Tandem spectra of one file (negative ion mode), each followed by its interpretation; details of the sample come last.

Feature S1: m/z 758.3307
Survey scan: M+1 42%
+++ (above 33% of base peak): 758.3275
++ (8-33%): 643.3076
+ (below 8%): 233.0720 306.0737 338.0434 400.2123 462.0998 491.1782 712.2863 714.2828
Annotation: Losses from the precursor: C2H6O to 712.2863. Eluted at 7.2 min.

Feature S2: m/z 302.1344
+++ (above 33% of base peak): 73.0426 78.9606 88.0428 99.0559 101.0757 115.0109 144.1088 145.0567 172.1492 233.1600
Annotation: Losses from the precursor: C8H13NO5 to 99.0559. Low-mass fragments fit 99.0559 C4H7N2O-. The spectrum may be mixed. Eluted at 7.1 min.

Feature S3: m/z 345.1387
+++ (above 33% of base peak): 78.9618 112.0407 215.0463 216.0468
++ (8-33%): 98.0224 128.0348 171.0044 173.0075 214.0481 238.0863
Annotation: Low-mass fragments fit 128.0348 C5H6NO3-, 112.0407 C5H6NO2-. The spectrum may be mixed. Eluted at 7.2 min.

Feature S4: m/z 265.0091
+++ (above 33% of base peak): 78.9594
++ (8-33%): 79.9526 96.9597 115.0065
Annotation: Ion C6H11NaO8P-, likely [M+Na-2H]- of C6H13O8P; structure open. Another ion of the same compound would help confirm this. Confidence 0.87. Eluted at 7.2 min.
Annotated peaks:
m/z 78.9594 O3P-

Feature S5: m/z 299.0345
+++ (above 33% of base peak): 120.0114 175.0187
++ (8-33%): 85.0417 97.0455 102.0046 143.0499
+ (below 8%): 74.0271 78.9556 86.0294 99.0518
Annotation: Low-mass fragments fit 85.0417 C3H5N2O-. Eluted at 7.2 min.

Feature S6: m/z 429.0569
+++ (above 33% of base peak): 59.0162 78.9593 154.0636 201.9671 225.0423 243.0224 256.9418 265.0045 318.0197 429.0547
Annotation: Ion C11H19N4O10P2-, likely [M-H]- of C11H20N4O10P2; structure open. This scan alone may not settle the call. Confidence 0.71. The spectrum may be mixed. Eluted at 7.2 min.
Annotated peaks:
m/z 429.0547 C11H19N4O10P2- precursor
m/z 154.0636 C4H13NO3P-
m/z 78.9593 O3P-
Structure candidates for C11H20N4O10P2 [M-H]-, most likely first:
NCCOP(=O)(O)OP(=O)(O)OCC1OC(n2ccc(N)nc2=O)CC1O (26%)
NCCOP(=O)(O)OP(=O)(O)OCC1CC(O)C(n2ccc(N)nc2=O)O1 (in silico) (6%)
none of these (68%)

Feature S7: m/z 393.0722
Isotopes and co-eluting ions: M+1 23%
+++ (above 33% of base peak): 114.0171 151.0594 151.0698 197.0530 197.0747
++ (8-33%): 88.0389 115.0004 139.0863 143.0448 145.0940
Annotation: Candidate ion formulas, none certain: C12H17N4O9S- (83% of fragment height). Low-mass fragments fit 143.0448 C5H7N2O3-. Eluted at 7.2 min.

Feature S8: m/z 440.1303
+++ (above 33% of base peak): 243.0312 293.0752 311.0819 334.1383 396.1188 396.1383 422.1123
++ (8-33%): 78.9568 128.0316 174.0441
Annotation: Losses from the precursor: CO2 to 396.1383. Eluted at 7.2 min.

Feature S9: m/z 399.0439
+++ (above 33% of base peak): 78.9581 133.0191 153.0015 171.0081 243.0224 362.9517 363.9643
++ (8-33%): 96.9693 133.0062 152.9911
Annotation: Best ion formula, uncertain: C9H21O13P2-. This scan alone may not settle the call. Eluted at 7.2 min.

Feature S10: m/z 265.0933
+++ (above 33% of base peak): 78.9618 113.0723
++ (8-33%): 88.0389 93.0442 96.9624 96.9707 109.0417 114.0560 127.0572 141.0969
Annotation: Composition C11H13N4O4-; not identified further. Another ion of the same compound would help confirm this. Much of the strong signal is not assigned to this ion. Eluted at 7.2 min.

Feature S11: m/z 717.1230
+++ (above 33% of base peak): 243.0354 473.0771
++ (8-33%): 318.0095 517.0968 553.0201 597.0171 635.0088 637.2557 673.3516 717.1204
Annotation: Candidate ion formulas, none certain: C32H30O17P- (73% of fragment height). The spectrum may be mixed. Eluted at 7.1 min.

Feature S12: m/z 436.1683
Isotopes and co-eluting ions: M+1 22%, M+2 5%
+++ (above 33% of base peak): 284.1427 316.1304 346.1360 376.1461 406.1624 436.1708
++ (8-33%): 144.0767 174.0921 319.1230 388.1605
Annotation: Losses from the precursor: C2H4O2 to 376.1461. Low-mass fragments fit 144.0767 C5H10N3O2-. Eluted at 7.1 min.

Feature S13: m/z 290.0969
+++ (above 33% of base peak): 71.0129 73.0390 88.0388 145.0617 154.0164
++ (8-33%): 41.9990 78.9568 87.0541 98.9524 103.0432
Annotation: Low-mass fragments fit 71.0129 C3H3O2-. Eluted at 7.2 min.

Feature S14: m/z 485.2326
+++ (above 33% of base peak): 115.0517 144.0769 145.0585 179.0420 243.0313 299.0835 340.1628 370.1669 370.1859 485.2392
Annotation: Low-mass fragments fit 144.0769 C5H10N3O2-. Eluted at 7.2 min.

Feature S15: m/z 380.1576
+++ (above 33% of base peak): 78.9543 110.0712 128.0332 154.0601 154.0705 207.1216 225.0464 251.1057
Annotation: Best ion formula, uncertain: C16H22N5O6-. Confidence 0.57. The spectrum may be mixed. Eluted at 7.1 min.
Annotated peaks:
m/z 110.0712 C5H8N3-
Structure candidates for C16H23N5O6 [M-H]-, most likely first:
NC(CCC(=O)O)C(=O)N1CCCC1C(=O)NC(Cc1cnc[nH]1)C(=O)O (10%)
NC(CCC(=O)N1CCCC1C(=O)NC(Cc1cnc[nH]1)C(=O)O)C(=O)O (in silico) (7%)
none of these (83%)

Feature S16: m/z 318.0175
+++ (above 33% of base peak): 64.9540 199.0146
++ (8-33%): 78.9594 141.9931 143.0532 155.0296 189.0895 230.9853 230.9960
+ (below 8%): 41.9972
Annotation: [M+Na-2H]- of C8H15N3O5S2; a weak lead is Cystinylglycine, NC(CSSCC(N)C(=O)NCC(=O)O)C(=O)O or something close to it. Another ion of the same compound would help confirm this. Confidence 0.57. Eluted at 7.2 min.
Annotated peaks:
m/z 199.0146 C5H8N2NaO3S-
m/z 143.0532 C7H11OS-
m/z 141.9931 C3H5NNaO2S-
m/z 41.9972 CNO-

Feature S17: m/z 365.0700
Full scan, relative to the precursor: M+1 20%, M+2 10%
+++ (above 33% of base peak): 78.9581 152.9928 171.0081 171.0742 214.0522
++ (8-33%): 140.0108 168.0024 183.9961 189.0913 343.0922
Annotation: Ion C10H19N2NaO9P-, likely [M+Na-2H]- of C10H21N2O9P; structure open. Another ion of the same compound would help confirm this. Confidence 0.79. Eluted at 7.2 min.
Annotated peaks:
m/z 171.0742 C5H12N2NaO3-
m/z 78.9581 O3P-

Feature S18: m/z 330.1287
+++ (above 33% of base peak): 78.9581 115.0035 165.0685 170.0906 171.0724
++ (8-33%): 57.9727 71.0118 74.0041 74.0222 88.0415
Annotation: Low-mass fragments fit 115.0035 C4H3O4-, 88.0415 C3H6NO2-. Eluted at 7.2 min.

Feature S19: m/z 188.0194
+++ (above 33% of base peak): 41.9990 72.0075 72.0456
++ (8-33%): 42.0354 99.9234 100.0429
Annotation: Ion C6H6NO6-, likely [M-H]- of C6H7NO6; structure open. Much of the strong signal is not assigned to this ion. Eluted at 7.2 min.

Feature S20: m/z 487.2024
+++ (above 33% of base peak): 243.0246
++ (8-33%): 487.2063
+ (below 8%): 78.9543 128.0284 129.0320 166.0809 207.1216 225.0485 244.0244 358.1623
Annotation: Candidate ion formulas, none certain: C24H31N4O5S- (87% of fragment height). Eluted at 7.1 min.

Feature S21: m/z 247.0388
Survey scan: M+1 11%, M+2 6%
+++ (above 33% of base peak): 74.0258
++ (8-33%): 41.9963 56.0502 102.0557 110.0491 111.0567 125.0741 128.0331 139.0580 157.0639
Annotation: Ion C8H11N2O5S-, likely [M-H]- of C8H12N2O5S; structure open. This scan alone may not settle the call. Confidence 0.88. Eluted at 7.2 min.
Annotated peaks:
m/z 111.0567 C5H7N2O-
m/z 102.0557 C4H8NO2-
m/z 74.0258 C2H4NO2-
m/z 56.0502 C3H6N-
Structure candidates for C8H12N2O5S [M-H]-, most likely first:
O=C(O)CNC(=O)C1CSCC(C(=O)O)N1 (in silico) (12%)
none of these (88%)

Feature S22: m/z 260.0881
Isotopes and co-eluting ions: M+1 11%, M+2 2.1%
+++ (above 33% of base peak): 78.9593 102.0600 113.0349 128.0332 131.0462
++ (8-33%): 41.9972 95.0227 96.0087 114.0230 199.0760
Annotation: Composition C9H14N3O6-; not identified further. Eluted at 7.2 min.

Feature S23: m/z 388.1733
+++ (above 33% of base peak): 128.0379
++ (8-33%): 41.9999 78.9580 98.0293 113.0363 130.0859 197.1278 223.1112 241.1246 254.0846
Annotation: [M-H]- of C16H27N3O8; a weak lead is CC(C)CC(NC(=O)CCC(N)C(=O)O)C(=O)NC(CCC(=O)O)C(=O)O or something close to it. Confidence 0.50. Eluted at 7.1 min.
Annotated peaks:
m/z 197.1278 C10H17N2O2-
m/z 130.0859 C6H12NO2-
m/z 113.0363 C4H5N2O2-
Structure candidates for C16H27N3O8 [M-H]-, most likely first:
CC(C)CC(NC(=O)CCC(N)C(=O)O)C(=O)NC(CCC(=O)O)C(=O)O (18%)
CC(C)CC(NC(=O)CCC(NC(=O)CCC(N)C(=O)O)C(=O)O)C(=O)O (in silico) (9%)
none of these (73%)

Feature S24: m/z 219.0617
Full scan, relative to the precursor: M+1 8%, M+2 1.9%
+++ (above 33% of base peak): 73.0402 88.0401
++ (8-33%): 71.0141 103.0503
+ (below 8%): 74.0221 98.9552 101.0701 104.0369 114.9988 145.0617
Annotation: Likely H-ser-asp-oh, NC(CO)C(=O)NC(CC(=O)O)C(=O)O or a close isomer (C7H12N2O6, [M-H]-). Confidence 0.74. Eluted at 7.2 min.
Annotated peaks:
m/z 145.0617 C5H9N2O3- (C2H2O3 lost)
m/z 103.0503 C3H7N2O2-
m/z 88.0401 C3H6NO2-
m/z 73.0402 C2H5N2O-
m/z 71.0141 C3H3O2-
Structure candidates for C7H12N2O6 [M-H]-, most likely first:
H-ser-asp-oh, NC(CO)C(=O)NC(CC(=O)O)C(=O)O (74%)
none of these (26%)

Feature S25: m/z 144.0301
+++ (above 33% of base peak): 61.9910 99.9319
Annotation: Best ion formula, uncertain: C5H6NO4-. This scan alone may not settle the call. Much of the strong signal is not assigned to this ion. Eluted at 7.2 min.

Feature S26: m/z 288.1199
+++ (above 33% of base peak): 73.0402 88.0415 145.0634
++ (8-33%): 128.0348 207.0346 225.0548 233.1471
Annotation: Candidate ion formulas, none certain: C11H18N3O6- (73% of fragment height). Low-mass fragments fit 128.0348 C5H6NO3-, 88.0415 C3H6NO2-, 73.0402 C2H5N2O-. Eluted at 7.1 min.

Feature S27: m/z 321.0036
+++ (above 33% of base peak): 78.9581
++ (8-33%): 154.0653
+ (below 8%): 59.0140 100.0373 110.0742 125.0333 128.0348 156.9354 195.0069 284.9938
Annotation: Candidate ion formulas, none certain: C9H11N2O7P2- (69% of fragment height). If right, neutral C9H12N2O7P2, [M-H]-. Under C9H11N2O7P2-: fragments: 128.0348 C5H6NO3-, 78.9581 O3P-, 59.0140 C2H3O2-. The spectrum may be mixed. Eluted at 7.2 min.

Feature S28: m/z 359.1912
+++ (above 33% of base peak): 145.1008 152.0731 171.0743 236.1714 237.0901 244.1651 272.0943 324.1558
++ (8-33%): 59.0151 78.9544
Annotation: Losses from the precursor: H2O + NH3 to 324.1558. The spectrum may be mixed. Eluted at 7.2 min.

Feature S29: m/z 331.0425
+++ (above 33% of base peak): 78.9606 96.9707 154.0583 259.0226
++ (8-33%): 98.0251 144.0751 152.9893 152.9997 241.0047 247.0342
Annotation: Best ion formula, uncertain: C9H16O11P-. This scan alone may not settle the call. Much of the strong signal is not assigned to this ion. Eluted at 7.1 min.

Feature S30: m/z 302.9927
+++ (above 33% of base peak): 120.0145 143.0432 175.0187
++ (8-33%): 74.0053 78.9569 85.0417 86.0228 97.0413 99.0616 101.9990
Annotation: Low-mass fragments fit 97.0413 C4H5N2O-, 85.0417 C3H5N2O-. Eluted at 7.2 min.

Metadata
Organism or sample type: Homo sapiens
Instrument: ABI Sciex 6600 TripleTOF
Preparation in this study: Cells washed with PBS, extracted with cold methanol/acetonitrile (1:1), dried, redissolved in acetonitrile/water; HILIC (BEH Amide) with ammonium acetate/hydroxide and acetonitrile gradient; AB Sciex 6600 TripleTOF, positive and negative modes.
Genotype: wild type
Material: Cultured cells
Strain: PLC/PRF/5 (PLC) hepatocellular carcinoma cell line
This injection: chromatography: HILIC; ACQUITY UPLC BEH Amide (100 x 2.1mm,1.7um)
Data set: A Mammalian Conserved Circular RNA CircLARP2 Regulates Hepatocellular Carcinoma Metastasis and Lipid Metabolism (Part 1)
